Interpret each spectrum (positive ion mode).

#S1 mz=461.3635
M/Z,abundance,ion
85.1018,13,C6H13+
148.9957,6,
149.0242,100,C8H5O3+
150.0245,14,
177.0158,5,
Best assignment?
Best ion formula, uncertain: C29H49O4+. Class: Benzene and substituted derivatives. Observed at 241 s.
Chance of each structure for C29H48O4 [M+H]+: 1-O-decyl 2-O-undecyl benzene-1,2-dicarboxylate, CCCCCCCCCCCOC(=O)c1ccccc1C(=O)OCCCCCCCCCC (0.30); 1-O-decyl 2-O-(9-methyldecyl) benzene-1,2-dicarboxylate, CCCCCCCCCCOC(=O)c1ccccc1C(=O)OCCCCCCCCC(C)C (0.04); something else (0.66)

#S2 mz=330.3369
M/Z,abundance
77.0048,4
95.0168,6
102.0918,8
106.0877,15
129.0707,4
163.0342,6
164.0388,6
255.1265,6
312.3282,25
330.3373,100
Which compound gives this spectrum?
The ion is C20H44NO2+. Observed at 394 s.

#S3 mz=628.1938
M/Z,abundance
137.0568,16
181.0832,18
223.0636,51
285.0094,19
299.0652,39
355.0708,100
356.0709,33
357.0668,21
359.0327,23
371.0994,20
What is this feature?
Reads as siloxane background ion. This scan alone may not settle the call. Observed at 536 s.

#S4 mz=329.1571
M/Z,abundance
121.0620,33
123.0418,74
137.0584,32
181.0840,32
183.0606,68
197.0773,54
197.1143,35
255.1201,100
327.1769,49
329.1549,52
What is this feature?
Neutral losses: C5H8O4 to 197.1143. No formula scored well. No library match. Observed at 619 s.

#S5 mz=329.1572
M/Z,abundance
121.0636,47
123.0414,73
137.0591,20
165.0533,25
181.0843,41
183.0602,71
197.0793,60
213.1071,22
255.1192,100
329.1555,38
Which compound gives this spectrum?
No formula scored well. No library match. Observed at 651 s.

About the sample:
Acquired on: maXis
Run details: run type: blank; method: C18 UHPLC, Bruker maXis QTOF, positive mode
Data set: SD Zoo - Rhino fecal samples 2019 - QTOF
